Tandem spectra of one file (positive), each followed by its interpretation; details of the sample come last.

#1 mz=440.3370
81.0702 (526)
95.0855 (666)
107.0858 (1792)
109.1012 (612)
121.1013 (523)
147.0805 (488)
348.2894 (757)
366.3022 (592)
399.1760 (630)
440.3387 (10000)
Fragments with one fitting formula: 121.1013 C9H13+, 109.1012 C8H13+, 107.0858 C8H11+, 95.0855 C7H11+, 81.0702 C6H9+. RT 8.1 min.

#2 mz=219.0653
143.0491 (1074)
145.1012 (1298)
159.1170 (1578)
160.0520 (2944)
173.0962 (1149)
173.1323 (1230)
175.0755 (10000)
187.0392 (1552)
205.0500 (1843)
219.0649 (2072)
No annotation. RT 5.9 min.

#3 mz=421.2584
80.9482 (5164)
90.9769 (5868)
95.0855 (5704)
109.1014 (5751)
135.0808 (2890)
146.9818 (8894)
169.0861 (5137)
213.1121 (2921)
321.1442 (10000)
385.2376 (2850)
Fragments with one fitting formula: 135.0808 C9H11O+, 109.1014 C8H13+, 95.0855 C7H11+. RT 10.6 min.

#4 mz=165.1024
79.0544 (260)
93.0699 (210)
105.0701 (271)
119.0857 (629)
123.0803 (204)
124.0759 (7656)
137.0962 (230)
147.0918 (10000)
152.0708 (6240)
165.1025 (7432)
Fragments with one fitting formula: 147.0918 C9H11N2+, 124.0759 C7H10NO+, 119.0857 C9H11+. RT 4.1 min.

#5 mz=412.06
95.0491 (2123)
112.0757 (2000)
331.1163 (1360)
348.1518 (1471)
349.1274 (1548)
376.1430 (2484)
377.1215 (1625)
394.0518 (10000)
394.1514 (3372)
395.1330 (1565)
Fragments with one fitting formula: 112.0757 C6H10NO+, 95.0491 C6H7O+. RT 3.7 min.

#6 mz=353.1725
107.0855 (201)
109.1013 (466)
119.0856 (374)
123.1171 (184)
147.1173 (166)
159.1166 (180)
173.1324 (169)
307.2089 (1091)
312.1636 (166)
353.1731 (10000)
Fragments with one fitting formula: 173.1324 C13H17+, 159.1166 C12H15+, 147.1173 C11H15+, 123.1171 C9H15+, 119.0856 C9H11+, 109.1013 C8H13+, 107.0855 C8H11+. RT 8.9 min.

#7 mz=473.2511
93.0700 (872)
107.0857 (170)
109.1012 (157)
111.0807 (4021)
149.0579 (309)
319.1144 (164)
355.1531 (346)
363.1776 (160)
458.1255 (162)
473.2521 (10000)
Fragments with one fitting formula: 111.0807 C7H11O+, 93.0700 C7H9+. RT 10.6 min.

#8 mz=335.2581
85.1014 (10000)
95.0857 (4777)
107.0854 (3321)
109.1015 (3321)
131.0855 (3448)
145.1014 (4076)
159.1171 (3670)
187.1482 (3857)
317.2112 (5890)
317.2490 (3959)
Fragments with one fitting formula: 159.1171 C12H15+, 131.0855 C10H11+, 109.1015 C8H13+, 107.0854 C8H11+, 95.0857 C7H11+, 85.1014 C6H13+. RT 9.8 min.

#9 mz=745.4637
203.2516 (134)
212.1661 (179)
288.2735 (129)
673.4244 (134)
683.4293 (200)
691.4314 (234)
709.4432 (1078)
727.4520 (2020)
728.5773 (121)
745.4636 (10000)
Unknown. RT 8.1 min.

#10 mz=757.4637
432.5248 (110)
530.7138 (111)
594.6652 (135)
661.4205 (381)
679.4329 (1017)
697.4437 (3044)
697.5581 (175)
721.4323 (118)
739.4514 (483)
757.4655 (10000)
Unassigned. RT 8.3 min.

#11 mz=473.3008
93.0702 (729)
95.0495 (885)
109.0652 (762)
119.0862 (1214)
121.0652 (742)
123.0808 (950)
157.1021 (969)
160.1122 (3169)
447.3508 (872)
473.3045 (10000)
Fragments with one fitting formula: 160.1122 C11H14N+, 123.0808 C8H11O+, 121.0652 C8H9O+, 119.0862 C9H11+, 109.0652 C7H9O+, 95.0495 C6H7O+, 93.0702 C7H9+. RT 5.5 min.

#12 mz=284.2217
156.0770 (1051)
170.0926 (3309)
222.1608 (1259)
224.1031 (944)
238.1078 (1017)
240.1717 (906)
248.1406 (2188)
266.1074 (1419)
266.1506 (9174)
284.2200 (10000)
No confident match or formula. RT 3.5 min.

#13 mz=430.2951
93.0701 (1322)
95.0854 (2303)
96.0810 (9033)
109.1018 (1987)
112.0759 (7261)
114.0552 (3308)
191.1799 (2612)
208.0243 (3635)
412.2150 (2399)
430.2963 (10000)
Fragments with one fitting formula: 114.0552 C5H8NO2+, 112.0759 C6H10NO+, 109.1018 C8H13+, 96.0810 C6H10N+, 95.0854 C7H11+, 93.0701 C7H9+. RT 8.8 min.

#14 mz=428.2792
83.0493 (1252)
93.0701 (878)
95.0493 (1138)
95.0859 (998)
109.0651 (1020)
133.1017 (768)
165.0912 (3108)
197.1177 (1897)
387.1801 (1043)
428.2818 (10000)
Fragments with one fitting formula: 133.1017 C10H13+, 109.0651 C7H9O+, 95.0859 C7H11+, 95.0493 C6H7O+, 93.0701 C7H9+, 83.0493 C5H7O+. RT 8.4 min.

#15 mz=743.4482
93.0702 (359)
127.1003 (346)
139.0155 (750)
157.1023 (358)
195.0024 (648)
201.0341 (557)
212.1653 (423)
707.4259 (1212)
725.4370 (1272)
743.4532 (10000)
Fragments with one fitting formula: 93.0702 C7H9+. RT 10.0 min.

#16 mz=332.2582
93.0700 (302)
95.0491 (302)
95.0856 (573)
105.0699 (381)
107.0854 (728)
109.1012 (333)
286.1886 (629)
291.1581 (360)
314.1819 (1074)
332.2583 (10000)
Fragments with one fitting formula: 109.1012 C8H13+, 107.0854 C8H11+, 105.0699 C8H9+, 95.0856 C7H11+, 95.0491 C6H7O+, 93.0700 C7H9+. RT 7.6 min.

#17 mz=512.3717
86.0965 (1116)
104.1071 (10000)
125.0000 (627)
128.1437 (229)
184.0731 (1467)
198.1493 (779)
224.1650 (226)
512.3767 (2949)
Fragments with one fitting formula: 104.1071 C5H14NO+, 86.0965 C5H12N+. Possible markers: 104.1071 (choline). RT 10.2 min.

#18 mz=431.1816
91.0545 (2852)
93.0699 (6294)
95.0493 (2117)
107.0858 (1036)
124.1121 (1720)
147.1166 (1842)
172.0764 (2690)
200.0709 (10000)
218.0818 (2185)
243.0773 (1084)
Fragments with one fitting formula: 147.1166 C11H15+, 124.1121 C8H14N+, 107.0858 C8H11+, 95.0493 C6H7O+, 93.0699 C7H9+, 91.0545 C7H7+. Possible markers: 91.0545 (benzyl or tropylium). RT 9.2 min.

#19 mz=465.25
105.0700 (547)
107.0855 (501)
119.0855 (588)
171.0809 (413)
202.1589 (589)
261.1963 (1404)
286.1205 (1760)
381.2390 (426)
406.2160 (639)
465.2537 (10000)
Fragments with one fitting formula: 119.0855 C9H11+, 107.0855 C8H11+, 105.0700 C8H9+. RT 6.3 min.

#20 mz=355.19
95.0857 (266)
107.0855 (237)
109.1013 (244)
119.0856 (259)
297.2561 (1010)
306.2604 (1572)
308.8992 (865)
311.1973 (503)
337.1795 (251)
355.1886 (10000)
Fragments with one fitting formula: 119.0856 C9H11+, 109.1013 C8H13+, 107.0855 C8H11+, 95.0857 C7H11+. RT 9.7 min.

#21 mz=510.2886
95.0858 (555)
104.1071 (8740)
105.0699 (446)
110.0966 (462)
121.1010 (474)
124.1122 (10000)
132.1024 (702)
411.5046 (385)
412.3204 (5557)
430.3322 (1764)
Fragments with one fitting formula: 132.1024 C6H14NO2+, 124.1122 C8H14N+, 104.1071 C5H14NO+, 95.0858 C7H11+. Possible markers: 104.1071 (choline). RT 9.7 min.

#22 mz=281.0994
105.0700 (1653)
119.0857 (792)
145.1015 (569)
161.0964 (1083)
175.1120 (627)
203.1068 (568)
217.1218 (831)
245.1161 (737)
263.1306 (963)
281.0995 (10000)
Fragments with one fitting formula: 119.0857 C9H11+, 105.0700 C8H9+. RT 4.3 min.

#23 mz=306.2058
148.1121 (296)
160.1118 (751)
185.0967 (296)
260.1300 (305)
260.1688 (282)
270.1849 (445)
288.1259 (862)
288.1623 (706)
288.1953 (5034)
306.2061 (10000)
Fragments with one fitting formula: 148.1121 C10H14N+. RT 5.5 min.

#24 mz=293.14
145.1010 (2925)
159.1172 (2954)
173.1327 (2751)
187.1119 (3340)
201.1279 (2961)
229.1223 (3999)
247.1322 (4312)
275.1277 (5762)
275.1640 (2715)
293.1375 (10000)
Fragments with one fitting formula: 173.1327 C13H17+, 159.1172 C12H15+. RT 6.0 min.

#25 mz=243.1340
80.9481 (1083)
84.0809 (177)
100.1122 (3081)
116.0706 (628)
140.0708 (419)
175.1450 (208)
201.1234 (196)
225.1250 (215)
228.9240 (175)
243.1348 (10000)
Fragments with one fitting formula: 140.0708 C7H10NO2+, 116.0706 C5H10NO2+, 100.1122 C6H14N+, 84.0809 C5H10N+. RT 0.7 min.

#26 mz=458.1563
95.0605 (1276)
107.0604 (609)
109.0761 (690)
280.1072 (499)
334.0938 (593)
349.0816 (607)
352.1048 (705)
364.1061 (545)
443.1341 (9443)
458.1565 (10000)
Fragments with one fitting formula: 109.0761 C6H9N2+, 107.0604 C6H7N2+, 95.0605 C5H7N2+. RT 4.3 min.

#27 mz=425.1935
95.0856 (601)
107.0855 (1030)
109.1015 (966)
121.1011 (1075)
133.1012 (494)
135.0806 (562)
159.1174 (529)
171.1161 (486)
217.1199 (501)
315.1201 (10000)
Fragments with one fitting formula: 159.1174 C12H15+, 135.0806 C9H11O+, 121.1011 C9H13+, 109.1015 C8H13+, 107.0855 C8H11+, 95.0856 C7H11+. RT 9.5 min.

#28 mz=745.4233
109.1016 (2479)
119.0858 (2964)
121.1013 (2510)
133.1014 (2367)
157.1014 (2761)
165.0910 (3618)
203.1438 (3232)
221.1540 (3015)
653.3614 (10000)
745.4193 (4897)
Fragments with one fitting formula: 133.1014 C10H13+, 121.1013 C9H13+, 119.0858 C9H11+, 109.1016 C8H13+. RT 10.3 min.

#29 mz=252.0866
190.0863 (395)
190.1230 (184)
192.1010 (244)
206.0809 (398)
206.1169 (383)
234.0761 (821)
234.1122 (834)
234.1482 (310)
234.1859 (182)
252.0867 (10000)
No confident match or formula. RT 3.4 min.

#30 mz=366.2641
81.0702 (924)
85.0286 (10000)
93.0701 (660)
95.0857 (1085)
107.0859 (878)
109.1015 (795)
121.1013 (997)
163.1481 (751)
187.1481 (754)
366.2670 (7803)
Fragments with one fitting formula: 163.1481 C12H19+, 121.1013 C9H13+, 109.1015 C8H13+, 107.0859 C8H11+, 95.0857 C7H11+, 93.0701 C7H9+, 85.0286 C4H5O2+, 81.0702 C6H9+. RT 8.7 min.

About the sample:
Source given for the study: environmental samples
Acquired on: Q Exactive
This injection: latitude and longitude as deposited: 34.85 N, 121.48 W; material: seawater dissolved organic matter; method: C18 reverse phase, positive ESI, Q Exactive; extract: PPL solid-phase extraction, methanol elution
Dataset: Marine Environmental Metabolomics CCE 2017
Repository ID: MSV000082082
